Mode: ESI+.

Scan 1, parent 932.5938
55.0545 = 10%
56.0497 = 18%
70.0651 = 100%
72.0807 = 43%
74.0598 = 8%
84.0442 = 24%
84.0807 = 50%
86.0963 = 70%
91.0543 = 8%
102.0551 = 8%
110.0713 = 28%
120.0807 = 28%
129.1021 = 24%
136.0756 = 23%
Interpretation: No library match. Formula: undetermined. Fragments with one fitting formula: 136.0756 C8H10NO+, 110.0713 C5H8N3+, 102.0551 C4H8NO2+, 91.0543 C7H7+, 86.0963 C5H12N+, 84.0807 C5H10N+, 84.0442 C4H6NO+, 74.0598 C3H8NO+, 72.0807 C4H10N+, 70.0651 C4H8N+, 56.0497 C3H6N+, 55.0545 C4H7+. Often a marker: 136.0756 (tyrosine immonium), 110.0713 (histidine immonium), 86.0963 (leucine or isoleucine immonium); isomers are possible. tR 5.5 min.

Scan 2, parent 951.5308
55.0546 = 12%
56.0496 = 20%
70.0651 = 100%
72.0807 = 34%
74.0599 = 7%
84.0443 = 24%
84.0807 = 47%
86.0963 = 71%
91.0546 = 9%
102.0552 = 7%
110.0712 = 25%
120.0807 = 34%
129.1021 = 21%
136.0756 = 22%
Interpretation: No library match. Formula: undetermined. Fragments with one fitting formula: 136.0756 C8H10NO+, 110.0712 C5H8N3+, 102.0552 C4H8NO2+, 91.0546 C7H7+, 86.0963 C5H12N+, 84.0807 C5H10N+, 84.0443 C4H6NO+, 74.0599 C3H8NO+, 72.0807 C4H10N+, 70.0651 C4H8N+, 56.0496 C3H6N+, 55.0546 C4H7+. Often a marker: 136.0756 (tyrosine immonium), 110.0712 (histidine immonium), 86.0963 (leucine or isoleucine immonium); isomers are possible. tR 5.5 min.

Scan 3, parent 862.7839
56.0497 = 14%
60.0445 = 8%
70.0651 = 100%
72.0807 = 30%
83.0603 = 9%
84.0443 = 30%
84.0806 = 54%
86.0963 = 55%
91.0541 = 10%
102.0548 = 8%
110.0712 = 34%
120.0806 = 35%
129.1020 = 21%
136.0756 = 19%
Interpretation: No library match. Formula: undetermined. Fragments with one fitting formula: 136.0756 C8H10NO+, 110.0712 C5H8N3+, 102.0548 C4H8NO2+, 91.0541 C7H7+, 86.0963 C5H12N+, 84.0806 C5H10N+, 84.0443 C4H6NO+, 83.0603 C4H7N2+, 72.0807 C4H10N+, 70.0651 C4H8N+, 60.0445 C2H6NO+, 56.0497 C3H6N+. Often a marker: 136.0756 (tyrosine immonium), 110.0712 (histidine immonium), 86.0963 (leucine or isoleucine immonium); isomers are possible. tR 5.5 min.

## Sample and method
Sample origin: Mus musculus
MS platform: Q Exactive
Sample metadata: extract: 70% methanol; material: liver; genotype: Baat knockout
Data set: BAAT knockout mouse metabolome
